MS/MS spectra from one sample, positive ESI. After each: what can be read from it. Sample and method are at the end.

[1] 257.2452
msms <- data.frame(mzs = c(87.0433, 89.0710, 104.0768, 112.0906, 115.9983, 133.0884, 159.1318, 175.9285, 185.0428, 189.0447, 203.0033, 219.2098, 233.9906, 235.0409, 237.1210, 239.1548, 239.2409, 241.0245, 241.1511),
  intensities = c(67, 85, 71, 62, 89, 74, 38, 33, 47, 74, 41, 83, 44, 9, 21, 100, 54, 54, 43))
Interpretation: Ion formula probably C16H33O2+. This scan alone may not settle the call. Much of the strong signal is not assigned to this ion. Elutes at 120 s.

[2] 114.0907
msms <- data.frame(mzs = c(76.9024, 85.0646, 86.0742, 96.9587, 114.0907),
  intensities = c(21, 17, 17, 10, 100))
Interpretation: Ion formula C6H12NO+; adduct and structure open. This scan alone may not settle the call. Elutes at 126 s.

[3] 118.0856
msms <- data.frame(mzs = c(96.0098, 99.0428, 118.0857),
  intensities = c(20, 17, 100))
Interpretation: Ion formula probably C5H12NO2+. This scan alone may not settle the call. Elutes at 132 s.

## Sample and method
Source: Homo sapiens
Acquired on: maXis
Material: skin swab, Face
Clinical group: healthy
Method: C18 positive ESI, maXis Q-TOF
Treatment: personal products before study
Time: week 0
Project: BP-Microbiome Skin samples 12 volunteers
